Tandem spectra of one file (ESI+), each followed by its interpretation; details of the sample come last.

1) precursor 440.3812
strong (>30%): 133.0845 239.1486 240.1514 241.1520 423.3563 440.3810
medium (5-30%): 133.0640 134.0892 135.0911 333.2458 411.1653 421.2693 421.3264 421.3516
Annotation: Neutral losses: NH3 to 423.3563. No formula scored well. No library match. Eluted at 2.2 min.

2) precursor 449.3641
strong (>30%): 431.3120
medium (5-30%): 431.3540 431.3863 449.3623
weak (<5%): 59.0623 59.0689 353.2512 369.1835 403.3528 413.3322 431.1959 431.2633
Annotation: Best ion formula, uncertain: C28H49O4+. This scan alone may not settle the call. Some main peaks are unassigned, so the spectrum may be mixed. Eluted at 2.0 min.

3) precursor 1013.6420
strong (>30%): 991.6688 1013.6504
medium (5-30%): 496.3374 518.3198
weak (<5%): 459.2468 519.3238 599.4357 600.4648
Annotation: Best ion formula, uncertain: C48H100N2NaO14P2+. Eluted at 1.7 min.

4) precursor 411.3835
strong (>30%): 411.3817 [C26H51O3+ precursor]
medium (5-30%): 74.0983 109.1016 [C8H13+] 127.1108 [C8H15O+] 393.3730 [C26H49O2+ (loss of H2O)]
weak (<5%): 57.0726 67.0560 88.1118 149.0219 150.0264 151.0290 267.2688 [C18H35O+] 338.3398 394.2903
Annotation: Best ion formula, uncertain: C26H51O3+. This scan alone may not settle the call. Eluted at 4.6 min.

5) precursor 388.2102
strong (>30%): 163.0750 [C10H11O2+]
medium (5-30%): 321.2403 343.1548 [C20H23O5+ (loss of C2H7N)] 371.1967 381.1147 388.2116 [C22H30NO5+ precursor]
weak (<5%): 175.0163 230.2456 230.2598 299.2612 315.1307 327.0796 360.1847 381.2981
Annotation: Best ion formula, uncertain: C22H30NO5+. Eluted at 1.0 min.

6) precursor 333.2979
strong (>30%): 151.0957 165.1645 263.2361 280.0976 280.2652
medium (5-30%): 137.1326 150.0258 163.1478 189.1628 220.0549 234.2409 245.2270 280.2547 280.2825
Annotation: Best ion formula, uncertain: C19H41O4+. This ion alone may not settle the call. Some main peaks are unassigned, so the spectrum may be mixed. Eluted at 2.3 min.

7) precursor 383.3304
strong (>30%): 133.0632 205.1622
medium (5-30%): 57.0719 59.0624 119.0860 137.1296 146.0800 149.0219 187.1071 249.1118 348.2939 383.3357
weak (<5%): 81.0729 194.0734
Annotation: Neutral losses: H2O + NH3 to 348.2939. Fragments with one fitting formula: 146.0800 C6H12NO3+, 119.0860 C9H11+. No formula scored well. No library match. Eluted at 1.2 min.

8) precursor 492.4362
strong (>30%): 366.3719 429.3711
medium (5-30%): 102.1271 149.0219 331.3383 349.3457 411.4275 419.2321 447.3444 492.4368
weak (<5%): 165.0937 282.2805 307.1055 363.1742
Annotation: Fragments with one fitting formula: 102.1271 C6H16N+. Formula candidates: C31H58NO3+ 0.33. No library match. Eluted at 5.5 min.

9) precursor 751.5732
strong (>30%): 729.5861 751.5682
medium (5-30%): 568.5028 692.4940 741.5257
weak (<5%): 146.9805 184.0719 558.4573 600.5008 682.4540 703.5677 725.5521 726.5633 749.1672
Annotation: Best ion formula, uncertain: C41H81N2NaO6P+. Eluted at 6.1 min.

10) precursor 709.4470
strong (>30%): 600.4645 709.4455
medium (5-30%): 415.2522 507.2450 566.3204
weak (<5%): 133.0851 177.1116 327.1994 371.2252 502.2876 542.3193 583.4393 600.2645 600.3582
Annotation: Best ion formula, uncertain: C34H70KO12+. This ion alone may not settle the call. Eluted at 1.5 min.

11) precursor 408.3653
strong (>30%): 195.1217 [C8H19O5+] 363.3092 [C20H43O5+ (loss of C2H7N)] 380.3363
medium (5-30%): 177.1122 408.3658 [C22H50NO5+ precursor]
weak (<5%): 133.0853 149.0233 151.0941 338.2075 362.1496 380.2622 391.2797
Annotation: Best ion formula, uncertain: C22H50NO5+. Eluted at 1.8 min.
Candidates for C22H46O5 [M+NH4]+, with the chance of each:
2-[2-[2-(2-tetradecoxyethoxy)ethoxy]ethoxy]ethanol, CCCCCCCCCCCCCCOCCOCCOCCOCCO 0.43
something else 0.57

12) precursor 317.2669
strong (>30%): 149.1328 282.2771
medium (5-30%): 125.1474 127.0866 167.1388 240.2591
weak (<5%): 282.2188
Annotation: Best ion formula, uncertain: C18H37O4+. Possibly formed in the source. Some main peaks are unassigned, so the spectrum may be mixed. Eluted at 2.9 min.

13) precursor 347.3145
strong (>30%): 151.0962 [C6H15O4+]
medium (5-30%): 59.0633 122.9906 137.1352 220.9687 313.2661
Annotation: Best ion formula, uncertain: C20H43O4+. Eluted at 2.8 min.
Candidates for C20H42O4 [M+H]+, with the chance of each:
2-[2-(2-tetradecoxyethoxy)ethoxy]ethanol, CCCCCCCCCCCCCCOCCOCCOCCO 0.43
2-[2-(2-tetradecan-2-yloxyethoxy)ethoxy]ethanol, CCCCCCCCCCCCC(C)OCCOCCOCCO 0.05
something else 0.52

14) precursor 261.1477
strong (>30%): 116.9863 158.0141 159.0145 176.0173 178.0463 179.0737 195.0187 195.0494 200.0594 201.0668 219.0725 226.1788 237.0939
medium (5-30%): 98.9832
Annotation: Best ion formula, uncertain: C16H21O3+. This ion alone may not settle the call. Some main peaks are unassigned, so the spectrum may be mixed. Eluted at 3.8 min.

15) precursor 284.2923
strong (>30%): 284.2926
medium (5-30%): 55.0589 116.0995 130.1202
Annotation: Best ion formula, uncertain: C18H38NO+. Eluted at 3.0 min.

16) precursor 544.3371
strong (>30%): 184.0725 [C5H15NO4P+] 520.3373 544.3386 [C28H51NO7P+ precursor]
medium (5-30%): 397.1986 483.2483 542.3190
weak (<5%): 124.9986 337.2705 419.1832 486.3466 502.3275 518.3215 [C26H49NO7P+ (loss of C2H2)] 525.1771 526.3300
Annotation: Ion C28H51NO7P+, likely [M+H]+ of C28H50NO7P; structure open. Class: Glycerophospholipids. Eluted at 1.2 min.

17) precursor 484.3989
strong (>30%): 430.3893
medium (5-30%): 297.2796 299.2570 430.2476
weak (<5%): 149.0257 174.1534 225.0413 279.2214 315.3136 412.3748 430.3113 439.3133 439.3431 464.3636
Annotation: Formula candidates: C28H54NO5+ 0.46. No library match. Eluted at 4.1 min.

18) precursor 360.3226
strong (>30%): 360.3216 [C22H43NNaO+ precursor]
medium (5-30%): 312.3237 [C20H42NO+ (loss of C2HNa)] 324.3245 [C21H42NO+ (loss of CHNa)]
weak (<5%): 163.0739 279.0927
Annotation: Tentatively the lipid FA 22:1 amide (C22H43NO, [M+Na]+). This scan alone may not settle the call. Eluted at 4.5 min.

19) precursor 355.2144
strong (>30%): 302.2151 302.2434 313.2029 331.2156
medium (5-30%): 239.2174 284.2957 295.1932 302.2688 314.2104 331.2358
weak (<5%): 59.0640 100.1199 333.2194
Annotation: Neutral losses: C2H2O to 313.2029, C2H4O2 to 295.1932. No formula scored well. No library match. Eluted at 2.2 min.

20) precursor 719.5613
strong (>30%): 184.0724 [C5H15NO4P+] 719.5671 [C39H80N2O7P+ precursor]
medium (5-30%): 621.3079 638.4294
weak (<5%): 124.9997 223.0518 279.1147 335.1770 453.1198 509.1846 565.2448 638.3356 701.5567
Annotation: Ion C39H80N2O7P+, likely [M+H]+ of C39H79N2O7P; structure open. This scan alone may not settle the call. Eluted at 5.7 min.

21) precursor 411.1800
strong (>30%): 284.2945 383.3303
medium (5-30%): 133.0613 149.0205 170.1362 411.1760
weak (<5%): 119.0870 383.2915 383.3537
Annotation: Best ion formula, uncertain: C24H27O6+. This scan alone may not settle the call. Some main peaks are unassigned, so the spectrum may be mixed. Eluted at 3.0 min.

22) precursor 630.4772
strong (>30%): 399.2468 535.3925 630.4737 [C31H68NO11+ precursor]
medium (5-30%): 133.0854 [C6H13O3+] 177.1114 [C8H17O4+] 299.1582 339.2484 383.3273 423.3272 [C22H47O7+] 440.3526 444.3303 459.2769 [C20H43O11+] 613.4469 [C31H65O11+ (loss of NH3)] 613.4872
Annotation: Best ion formula, uncertain: C31H68NO11+. This spectrum alone may not be enough to confirm it. Eluted at 1.3 min.

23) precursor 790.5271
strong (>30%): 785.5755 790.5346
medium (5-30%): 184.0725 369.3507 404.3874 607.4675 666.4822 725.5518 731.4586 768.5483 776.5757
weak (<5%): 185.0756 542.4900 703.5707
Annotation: Best ion formula, uncertain: C43H78NNaO8P+. This ion alone may not settle the call. Some main peaks are unassigned, so the spectrum may be mixed. Eluted at 6.0 min.

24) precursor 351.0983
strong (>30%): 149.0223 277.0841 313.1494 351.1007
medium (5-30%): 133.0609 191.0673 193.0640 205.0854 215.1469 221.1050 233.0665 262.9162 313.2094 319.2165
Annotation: Best ion formula, uncertain: C19H20KO4+. This ion alone may not settle the call. Eluted at 1.1 min.

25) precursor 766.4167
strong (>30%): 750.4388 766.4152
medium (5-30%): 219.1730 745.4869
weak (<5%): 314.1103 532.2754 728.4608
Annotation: Best ion formula, uncertain: C44H61KN3O6+. This ion alone may not settle the call. Some main peaks are unassigned, so the spectrum may be mixed. Eluted at 4.3 min.

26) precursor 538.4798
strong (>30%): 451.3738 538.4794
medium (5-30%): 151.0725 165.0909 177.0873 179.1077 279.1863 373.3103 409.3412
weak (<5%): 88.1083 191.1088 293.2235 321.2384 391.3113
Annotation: No formula scored well. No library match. Eluted at 5.6 min.

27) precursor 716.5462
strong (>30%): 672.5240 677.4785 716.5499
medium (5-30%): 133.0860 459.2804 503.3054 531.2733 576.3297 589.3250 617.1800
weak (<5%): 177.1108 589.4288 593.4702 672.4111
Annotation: Best ion formula, uncertain: C36H78NO12+. Eluted at 2.3 min.

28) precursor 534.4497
strong (>30%): 366.3724 [C24H48NO+] 429.3700 [C29H49O2+] 492.4032 [C30H54NO4+ (loss of C3H6)] 492.4420 [C31H58NO3+ (loss of C2H2O)]
medium (5-30%): 88.1122 [C5H14N+] 149.0218 [C8H5O3+] 165.0915 [C10H13O2+] 331.3369 [C24H43+] 349.3487 363.1676 419.2338 447.3415 475.2877 534.4434
Annotation: Best ion formula, uncertain: C33H60NO4+. Eluted at 5.5 min.

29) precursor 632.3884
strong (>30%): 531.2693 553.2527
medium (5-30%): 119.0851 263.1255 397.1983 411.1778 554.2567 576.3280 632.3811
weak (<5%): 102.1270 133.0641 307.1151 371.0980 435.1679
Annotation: Neutral losses: C4H8 to 576.3280. Fragments with one fitting formula: 119.0851 C9H11+. No formula scored well. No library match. Eluted at 3.1 min.

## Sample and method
Species: Homo sapiens
Material: plasma
Dataset: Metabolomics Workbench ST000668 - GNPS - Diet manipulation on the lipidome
